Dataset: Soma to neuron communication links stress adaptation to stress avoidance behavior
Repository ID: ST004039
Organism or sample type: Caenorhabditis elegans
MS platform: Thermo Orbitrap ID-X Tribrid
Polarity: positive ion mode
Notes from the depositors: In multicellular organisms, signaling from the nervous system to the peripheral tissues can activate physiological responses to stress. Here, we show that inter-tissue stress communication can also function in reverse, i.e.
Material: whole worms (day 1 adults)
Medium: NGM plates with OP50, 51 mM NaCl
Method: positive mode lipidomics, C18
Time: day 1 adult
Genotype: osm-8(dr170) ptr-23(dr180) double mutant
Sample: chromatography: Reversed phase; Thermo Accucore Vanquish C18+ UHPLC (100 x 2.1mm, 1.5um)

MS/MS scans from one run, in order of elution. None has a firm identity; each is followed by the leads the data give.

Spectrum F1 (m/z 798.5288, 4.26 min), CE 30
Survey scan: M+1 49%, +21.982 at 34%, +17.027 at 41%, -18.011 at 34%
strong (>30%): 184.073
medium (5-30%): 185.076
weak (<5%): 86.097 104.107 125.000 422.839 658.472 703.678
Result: Ion C43H77NO10P+, likely [M+H]+ of C43H76NO10P; structure open. Likely class: Glycerophospholipids.
Ranked candidates for C43H76NO10P [M+H]+: CCCCCCCCCCCCCCC(=O)OCC(COP(=O)([O-])OCC[N+](C)(C)C)OC(=O)CCCC=CCC1C=CC(=O)C1C=CC(O)CCCCC, p=15%; CCCCCCCCCCCCCCC(=O)OC(COC(=O)CCCC=CCC1C=CC(=O)C1C=CC(O)CCCCC)COP(=O)([O-])OCC[N+](C)(C)C, p=7%; not listed, p=78%
Peak formulas, by exact mass: 184.073: C5H15NO4P+

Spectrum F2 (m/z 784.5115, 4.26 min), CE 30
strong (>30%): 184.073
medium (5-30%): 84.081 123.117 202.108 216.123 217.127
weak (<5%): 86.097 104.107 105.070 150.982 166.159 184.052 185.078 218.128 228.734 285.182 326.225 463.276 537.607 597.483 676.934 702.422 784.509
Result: Likely the lipid PS 36:4 (C42H74NO10P, [M+H]+). The spectrum may be mixed.
Peak formulas, by exact mass: 784.509: C42H75NO10P+ precursor; 216.123: C10H18NO4+; 202.108: C9H16NO4+; 184.073: C5H15NO4P+; 123.117: C9H15+; 86.097: C5H12N+; 84.081: C5H10N+

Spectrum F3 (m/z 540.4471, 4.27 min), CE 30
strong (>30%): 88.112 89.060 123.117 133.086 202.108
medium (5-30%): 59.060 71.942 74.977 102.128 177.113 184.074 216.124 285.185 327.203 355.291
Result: The ion is C28H62NO8+. Likely class: Organooxygen compounds. A better scan would help confirm this. The spectrum may be mixed.
Peak formulas, by exact mass: 202.108: C9H16NO4+; 184.074: C9H12O4+•; 123.117: C9H15+

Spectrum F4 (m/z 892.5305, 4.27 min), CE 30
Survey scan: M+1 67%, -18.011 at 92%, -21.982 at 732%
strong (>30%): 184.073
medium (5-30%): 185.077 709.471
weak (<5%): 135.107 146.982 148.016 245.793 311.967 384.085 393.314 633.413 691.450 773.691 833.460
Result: Tentative composition C46H80NNaO12P+. This ion alone may not settle the call.

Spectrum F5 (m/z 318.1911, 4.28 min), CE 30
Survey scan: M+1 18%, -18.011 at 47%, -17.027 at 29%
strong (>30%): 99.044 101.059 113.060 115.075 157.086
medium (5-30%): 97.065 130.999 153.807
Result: Ion C15H28NO6+, likely [M+NH4]+ of C15H24O6; structure open.
Peak formulas, by exact mass: 157.086: C8H13O3+; 115.075: C6H11O2+; 113.060: C6H9O2+; 101.059: C5H9O2+; 99.044: C5H7O2+; 97.065: C6H9O+

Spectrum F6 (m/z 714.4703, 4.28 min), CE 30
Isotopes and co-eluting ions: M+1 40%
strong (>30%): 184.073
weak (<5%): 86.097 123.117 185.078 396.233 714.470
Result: Likely the lipid PS 32:2 (C38H70NO10P, [M+H-H2O]+). A better scan would help confirm this.
Peak formulas, by exact mass: 714.470: C38H69NO9P+ precursor; 184.073: C5H15NO4P+

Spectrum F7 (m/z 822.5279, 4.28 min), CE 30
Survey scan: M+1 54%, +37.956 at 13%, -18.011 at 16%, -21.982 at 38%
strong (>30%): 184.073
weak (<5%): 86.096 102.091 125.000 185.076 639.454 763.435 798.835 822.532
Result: Tentative composition C45H77NO10P+.
Peak formulas, by exact mass: 822.532: C45H77NO10P+ precursor; 184.073: C5H15NO4P+; 86.096: C5H12N+

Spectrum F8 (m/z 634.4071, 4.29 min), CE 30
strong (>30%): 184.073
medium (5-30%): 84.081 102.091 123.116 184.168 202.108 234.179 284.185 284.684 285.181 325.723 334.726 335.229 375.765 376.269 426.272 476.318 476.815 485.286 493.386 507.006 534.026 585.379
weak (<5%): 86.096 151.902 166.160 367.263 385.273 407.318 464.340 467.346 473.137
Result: Tentative composition C32H61NO9P+. Likely class: Glycerophospholipids. A better scan would help confirm this. The spectrum may be mixed.
Peak formulas, by exact mass: 485.286: C22H46O9P+; 376.269: C19H38NO6+; 285.181: C12H30O5P+; 284.185: C15H26NO4+; 202.108: C9H16NO4+; 184.073: C5H15NO4P+; 123.116: C9H15+; 102.091: C5H12NO+; 86.096: C5H12N+; 84.081: C5H10N+

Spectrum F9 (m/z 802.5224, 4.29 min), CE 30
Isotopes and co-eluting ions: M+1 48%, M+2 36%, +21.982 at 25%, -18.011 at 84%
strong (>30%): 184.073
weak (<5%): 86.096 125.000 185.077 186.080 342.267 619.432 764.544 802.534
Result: Tentative composition C42H77NO11P+.
Peak formulas, by exact mass: 184.073: C5H15NO4P+; 86.096: C5H12N+

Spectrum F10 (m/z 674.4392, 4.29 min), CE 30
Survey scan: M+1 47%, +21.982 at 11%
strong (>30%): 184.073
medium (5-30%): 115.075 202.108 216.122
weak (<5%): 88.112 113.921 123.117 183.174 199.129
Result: Tentative composition C35H65NO9P+. Likely class: Glycerophospholipids.
Peak formulas, by exact mass: 216.122: C10H18NO4+; 202.108: C9H16NO4+; 184.073: C5H15NO4P+; 183.174: C12H23O+; 123.117: C9H15+; 115.075: C6H11O2+

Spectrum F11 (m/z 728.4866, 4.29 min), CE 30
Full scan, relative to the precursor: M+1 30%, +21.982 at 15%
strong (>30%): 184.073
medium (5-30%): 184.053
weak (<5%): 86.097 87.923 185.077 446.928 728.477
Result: Tentatively the lipid PS 33:2 (C39H72NO10P, [M+H-H2O]+). A better scan would help confirm this.
Peak formulas, by exact mass: 728.477: C39H71NO9P+ precursor; 184.073: C5H15NO4P+

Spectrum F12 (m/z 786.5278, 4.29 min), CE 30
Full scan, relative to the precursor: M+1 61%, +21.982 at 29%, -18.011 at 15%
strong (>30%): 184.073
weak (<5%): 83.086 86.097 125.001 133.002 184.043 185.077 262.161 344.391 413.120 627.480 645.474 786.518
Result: Tentative composition C42H77NO10P+. Likely class: Glycerophospholipids.
Peak formulas, by exact mass: 786.518: C42H77NO10P+ precursor; 184.073: C5H15NO4P+

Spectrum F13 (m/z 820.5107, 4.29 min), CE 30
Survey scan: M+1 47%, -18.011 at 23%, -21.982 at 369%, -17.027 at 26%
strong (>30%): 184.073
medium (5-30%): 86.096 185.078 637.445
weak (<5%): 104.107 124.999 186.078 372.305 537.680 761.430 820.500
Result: Tentative composition C43H76NNaO10P+. Likely class: Glycerophospholipids. This ion alone may not settle the call.
Peak formulas, by exact mass: 820.500: C43H76NNaO10P+ precursor; 86.096: C5H12N+

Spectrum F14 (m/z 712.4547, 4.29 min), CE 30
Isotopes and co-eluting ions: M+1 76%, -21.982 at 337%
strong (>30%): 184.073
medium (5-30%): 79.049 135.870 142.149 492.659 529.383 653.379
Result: Tentatively the lipid PS O-32:5 (C38H66NO9P, [M+H]+). A better scan would help confirm this.
Peak formulas, by exact mass: 653.379: C35H58O9P+ (loss of C3H9N); 184.073: C5H15NO4P+

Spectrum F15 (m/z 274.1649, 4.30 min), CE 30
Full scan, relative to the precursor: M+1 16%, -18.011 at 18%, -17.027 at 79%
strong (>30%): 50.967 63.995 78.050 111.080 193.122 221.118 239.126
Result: The ion is C13H24NO5+. A better scan would help confirm this.

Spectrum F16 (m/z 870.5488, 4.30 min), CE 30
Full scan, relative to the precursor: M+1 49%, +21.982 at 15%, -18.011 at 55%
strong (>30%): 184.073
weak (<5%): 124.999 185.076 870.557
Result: Tentative composition C46H81NO12P+.
Ranked candidates for C46H81NO12P [M+H]+: CCCCCC(O)C=CC1C(=O)CC(O)C1CCCCCCC(=O)OCC(COP(=O)(O)OCC[N+](C)(C)C)OC(=O)CCCCCCCCc1oc(CCC)c(C)c1C, p=6%; CCCCCC(O)C=CC1C(=O)CC(O)C1CCCCCCC(=O)OC(COC(=O)CCCCCCCCc1oc(CCC)c(C)c1C)COP(=O)(O)OCC[N+](C)(C)C, p=6%; not listed, p=88%
Peak formulas, by exact mass: 870.557: C46H81NO12P+ precursor; 184.073: C5H15NO4P+
